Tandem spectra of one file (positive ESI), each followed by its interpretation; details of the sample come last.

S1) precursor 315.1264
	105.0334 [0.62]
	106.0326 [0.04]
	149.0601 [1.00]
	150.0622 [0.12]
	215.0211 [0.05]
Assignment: Likely Diethylene glycol dibenzoate, O=C(OCCOCCOC(=O)c1ccccc1)c1ccccc1 or a close isomer (C18H18O5, [M+H]+). Confidence 0.88. Observed at 0.1 min.
Peak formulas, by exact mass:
105.0334 = C7H5O+
149.0601 = C9H9O2+
Possible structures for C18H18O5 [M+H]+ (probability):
Diethylene glycol dibenzoate, O=C(OCCOCCOC(=O)c1ccccc1)c1ccccc1, p=44%
not listed, p=56%

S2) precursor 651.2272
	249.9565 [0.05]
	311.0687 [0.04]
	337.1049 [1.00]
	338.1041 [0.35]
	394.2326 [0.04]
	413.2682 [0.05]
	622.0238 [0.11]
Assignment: Tentative composition C36H36NaO10+. A better scan would help confirm this. Confidence 0.74. Observed at 1.0 min.

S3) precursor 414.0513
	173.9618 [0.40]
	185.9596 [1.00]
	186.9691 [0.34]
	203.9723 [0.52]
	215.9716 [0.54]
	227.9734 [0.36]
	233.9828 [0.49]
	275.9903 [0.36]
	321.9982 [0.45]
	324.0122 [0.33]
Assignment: Reads as inorganic or metal-containing ion. Confidence 0.80. Observed at 1.2 min.

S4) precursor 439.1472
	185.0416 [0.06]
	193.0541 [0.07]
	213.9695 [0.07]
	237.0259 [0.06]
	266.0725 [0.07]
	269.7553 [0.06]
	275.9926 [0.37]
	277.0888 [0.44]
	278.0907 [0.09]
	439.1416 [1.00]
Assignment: Tentative composition C15H28NaO13+. A better scan would help confirm this. Observed at 1.3 min.

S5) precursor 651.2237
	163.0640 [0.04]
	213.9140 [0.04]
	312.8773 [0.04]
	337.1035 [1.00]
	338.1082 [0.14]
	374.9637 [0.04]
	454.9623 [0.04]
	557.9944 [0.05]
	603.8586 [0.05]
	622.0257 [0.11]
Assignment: Tentative composition C36H36NaO10+. A better scan would help confirm this. Confidence 0.82. Observed at 1.5 min.

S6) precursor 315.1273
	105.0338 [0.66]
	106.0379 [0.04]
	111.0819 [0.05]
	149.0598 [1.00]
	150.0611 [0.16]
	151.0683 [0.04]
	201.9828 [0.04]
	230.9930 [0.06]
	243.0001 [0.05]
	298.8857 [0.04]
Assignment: Likely Diethylene glycol dibenzoate, O=C(OCCOCCOC(=O)c1ccccc1)c1ccccc1 or a close isomer (C18H18O5, [M+H]+). Confidence 0.88. Observed at 7.6 min.
Peak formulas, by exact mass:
105.0338 = C7H5O+
111.0819 = C7H11O+
149.0598 = C9H9O2+
Possible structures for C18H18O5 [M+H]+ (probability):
Diethylene glycol dibenzoate, O=C(OCCOCCOC(=O)c1ccccc1)c1ccccc1, p=47%
not listed, p=53%

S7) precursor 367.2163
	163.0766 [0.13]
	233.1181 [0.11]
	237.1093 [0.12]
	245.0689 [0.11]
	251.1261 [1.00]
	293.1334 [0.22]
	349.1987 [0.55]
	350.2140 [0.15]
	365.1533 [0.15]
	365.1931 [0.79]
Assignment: No annotation. Observed at 9.2 min.

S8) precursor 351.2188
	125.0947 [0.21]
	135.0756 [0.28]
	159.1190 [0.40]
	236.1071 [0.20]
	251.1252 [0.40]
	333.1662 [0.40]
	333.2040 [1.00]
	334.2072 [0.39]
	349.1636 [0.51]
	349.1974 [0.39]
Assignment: Tentative composition C20H31O5+. A better scan would help confirm this. Observed at 9.2 min.

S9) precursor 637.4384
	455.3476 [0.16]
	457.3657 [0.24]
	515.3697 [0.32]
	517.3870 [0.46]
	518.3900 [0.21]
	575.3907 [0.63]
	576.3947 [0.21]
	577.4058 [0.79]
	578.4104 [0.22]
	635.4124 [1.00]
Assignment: Tentative composition C34H62NaO9+. Confidence 0.69. Observed at 12.0 min.
Peak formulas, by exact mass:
455.3476 = C28H48NaO3+
457.3657 = C28H50NaO3+
577.4058 = C32H58NaO7+

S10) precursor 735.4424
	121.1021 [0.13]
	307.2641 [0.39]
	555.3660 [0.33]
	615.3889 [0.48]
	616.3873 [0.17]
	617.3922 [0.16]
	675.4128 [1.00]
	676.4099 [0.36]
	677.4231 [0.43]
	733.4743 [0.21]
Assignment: By mass alone: 121.1021 C9H13+. Observed at 12.1 min.

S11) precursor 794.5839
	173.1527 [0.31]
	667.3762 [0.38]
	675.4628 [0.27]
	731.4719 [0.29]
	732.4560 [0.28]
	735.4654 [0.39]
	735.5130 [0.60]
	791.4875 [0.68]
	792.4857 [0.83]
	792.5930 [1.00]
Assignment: Neutral losses: C3H9N to 735.5130. Observed at 12.2 min.

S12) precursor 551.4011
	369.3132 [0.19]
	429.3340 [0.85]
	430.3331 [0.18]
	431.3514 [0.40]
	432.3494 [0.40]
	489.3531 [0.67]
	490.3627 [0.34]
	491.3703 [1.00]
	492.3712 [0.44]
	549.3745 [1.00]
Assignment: Unknown. Observed at 12.3 min.

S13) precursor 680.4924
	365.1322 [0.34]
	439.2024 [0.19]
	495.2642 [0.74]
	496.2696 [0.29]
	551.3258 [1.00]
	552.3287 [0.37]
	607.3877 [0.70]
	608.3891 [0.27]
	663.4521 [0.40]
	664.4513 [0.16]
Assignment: Formula candidates: C42H66NO6+ (84% of fragment height). Observed at 13.2 min.

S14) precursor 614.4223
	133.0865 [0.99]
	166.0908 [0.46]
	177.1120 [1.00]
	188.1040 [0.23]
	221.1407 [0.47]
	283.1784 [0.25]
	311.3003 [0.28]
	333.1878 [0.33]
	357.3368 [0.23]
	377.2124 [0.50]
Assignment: Unassigned. Observed at 13.9 min.

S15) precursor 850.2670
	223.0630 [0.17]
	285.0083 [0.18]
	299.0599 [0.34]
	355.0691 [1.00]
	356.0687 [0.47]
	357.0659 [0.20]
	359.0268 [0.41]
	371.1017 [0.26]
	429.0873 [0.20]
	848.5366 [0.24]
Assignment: Reads as siloxane background ion. Confidence 0.95. Observed at 14.0 min.

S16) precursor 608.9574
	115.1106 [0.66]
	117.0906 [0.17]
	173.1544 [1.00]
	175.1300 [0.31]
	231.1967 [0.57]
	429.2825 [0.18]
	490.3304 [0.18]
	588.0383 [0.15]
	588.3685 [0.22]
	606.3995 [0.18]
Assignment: No annotation. Observed at 14.0 min.

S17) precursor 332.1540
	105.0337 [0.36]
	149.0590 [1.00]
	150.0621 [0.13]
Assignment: Likely Diethylene glycol dibenzoate, O=C(OCCOCCOC(=O)c1ccccc1)c1ccccc1 or a close isomer (C18H18O5, [M+NH4]+). Class: Benzene and substituted derivatives. Confidence 0.89. Observed at 15.5 min.
Peak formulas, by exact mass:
105.0337 = C7H5O+
149.0590 = C9H9O2+
Possible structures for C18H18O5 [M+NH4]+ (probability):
Diethylene glycol dibenzoate, O=C(OCCOCCOC(=O)c1ccccc1)c1ccccc1, p=49%
not listed, p=51%

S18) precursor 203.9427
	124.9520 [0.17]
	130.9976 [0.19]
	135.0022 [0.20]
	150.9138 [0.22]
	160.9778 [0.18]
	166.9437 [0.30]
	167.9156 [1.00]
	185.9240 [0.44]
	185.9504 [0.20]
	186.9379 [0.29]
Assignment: No confident match or formula. Observed at 16.3 min.

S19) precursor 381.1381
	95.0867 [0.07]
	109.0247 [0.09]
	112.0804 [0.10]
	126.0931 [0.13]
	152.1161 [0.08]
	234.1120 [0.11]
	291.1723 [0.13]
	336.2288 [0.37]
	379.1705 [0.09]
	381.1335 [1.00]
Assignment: By mass alone: 126.0931 C7H12NO+, 95.0867 C7H11+. Observed at 19.1 min.

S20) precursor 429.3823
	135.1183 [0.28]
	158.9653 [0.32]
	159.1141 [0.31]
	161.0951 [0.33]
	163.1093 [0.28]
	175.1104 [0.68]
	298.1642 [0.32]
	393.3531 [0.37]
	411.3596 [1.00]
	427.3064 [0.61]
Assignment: By mass alone: 135.1183 C10H15+. Observed at 20.1 min.

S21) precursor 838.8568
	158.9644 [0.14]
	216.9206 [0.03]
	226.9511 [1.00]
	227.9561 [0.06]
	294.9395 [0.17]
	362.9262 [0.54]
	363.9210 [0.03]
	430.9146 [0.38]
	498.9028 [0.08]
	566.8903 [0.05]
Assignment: Likely salt cluster ion: C12H8O20F6Na11+. Confidence 0.89. Observed at 20.3 min.

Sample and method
Organism listed for the study: Colostethus panamansis
MS platform: maXis
This injection: medium: R2A broth; extract: ethyl acetate; setting: ventral skin
Project: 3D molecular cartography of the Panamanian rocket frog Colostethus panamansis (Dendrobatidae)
